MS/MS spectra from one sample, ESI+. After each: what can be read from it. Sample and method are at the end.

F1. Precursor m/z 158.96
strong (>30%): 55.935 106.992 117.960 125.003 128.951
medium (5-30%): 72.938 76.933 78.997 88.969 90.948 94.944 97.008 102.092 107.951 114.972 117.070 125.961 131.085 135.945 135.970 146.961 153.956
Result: Probably not a sample metabolite as such: calcium adduct ion, CaC4H2NO2Na+. Confidence 0.69. It comes off at 306 s.

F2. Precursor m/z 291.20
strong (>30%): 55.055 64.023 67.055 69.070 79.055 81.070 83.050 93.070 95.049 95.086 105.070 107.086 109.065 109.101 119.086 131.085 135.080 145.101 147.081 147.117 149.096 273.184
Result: Fragments with one fitting formula: 83.050 C5H7O+, 81.070 C6H9+, 79.055 C6H7+, 69.070 C5H9+, 67.055 C5H7+. It comes off at 307 s.

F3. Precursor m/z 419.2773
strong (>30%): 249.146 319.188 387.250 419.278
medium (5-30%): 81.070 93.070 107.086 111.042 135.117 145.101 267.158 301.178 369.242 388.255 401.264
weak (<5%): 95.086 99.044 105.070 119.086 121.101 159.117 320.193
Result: Fragments with one fitting formula: 119.086 C9H11+, 107.086 C8H11+, 105.070 C8H9+, 95.086 C7H11+, 93.070 C7H9+, 81.070 C6H9+. It comes off at 307 s.

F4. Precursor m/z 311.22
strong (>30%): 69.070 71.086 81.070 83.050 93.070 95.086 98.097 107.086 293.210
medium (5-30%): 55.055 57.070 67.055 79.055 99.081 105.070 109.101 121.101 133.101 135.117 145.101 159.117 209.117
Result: Fragments with one fitting formula: 109.101 C8H13+, 107.086 C8H11+, 105.070 C8H9+, 99.081 C6H11O+, 98.097 C6H12N+, 95.086 C7H11+, 93.070 C7H9+, 83.050 C5H7O+, 81.070 C6H9+, 71.086 C5H11+, 69.070 C5H9+, 67.055 C5H7+, 57.070 C4H9+, 55.055 C4H7+. It comes off at 308 s.

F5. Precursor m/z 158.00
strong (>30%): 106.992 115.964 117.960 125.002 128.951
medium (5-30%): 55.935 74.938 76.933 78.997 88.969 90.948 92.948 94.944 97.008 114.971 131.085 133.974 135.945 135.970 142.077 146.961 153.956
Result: Likely inorganic or metal-containing ion. This scan alone may not settle the call. Confidence 0.78. It comes off at 309 s.

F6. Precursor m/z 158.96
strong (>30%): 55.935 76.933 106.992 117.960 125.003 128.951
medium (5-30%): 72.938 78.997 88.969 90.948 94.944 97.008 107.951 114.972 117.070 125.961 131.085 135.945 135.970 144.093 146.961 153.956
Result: Probably not a sample metabolite as such: calcium adduct ion, CaC4H2NO2Na+. Confidence 0.69. It comes off at 309 s.

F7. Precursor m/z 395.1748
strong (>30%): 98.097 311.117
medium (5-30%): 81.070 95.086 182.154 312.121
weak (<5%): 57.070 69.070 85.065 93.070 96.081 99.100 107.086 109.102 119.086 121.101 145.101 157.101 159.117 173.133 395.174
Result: Fragments with one fitting formula: 98.097 C6H12N+, 95.086 C7H11+, 81.070 C6H9+. It comes off at 309 s.

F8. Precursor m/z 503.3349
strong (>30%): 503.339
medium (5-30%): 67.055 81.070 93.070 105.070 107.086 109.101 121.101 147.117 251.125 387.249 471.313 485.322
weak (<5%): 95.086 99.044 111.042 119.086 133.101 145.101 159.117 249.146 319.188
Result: Fragments with one fitting formula: 119.086 C9H11+, 109.101 C8H13+, 107.086 C8H11+, 105.070 C8H9+, 99.044 C5H7O2+, 95.086 C7H11+, 93.070 C7H9+, 81.070 C6H9+, 67.055 C5H7+. It comes off at 310 s.

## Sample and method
Source: Euphorbiaceae
Acquired on: Q-Exactive Plus
Preparation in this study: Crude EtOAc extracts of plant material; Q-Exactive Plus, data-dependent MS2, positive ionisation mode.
Setting: New Caledonia
Material: plant crude extract
Extract: ethyl acetate
Method: Q-Exactive Plus, ddMS2, positive mode
Study: New Caledonian Euphorbiaceae part1
Keywords: euphorbiaceae, new-caledonia
Accession: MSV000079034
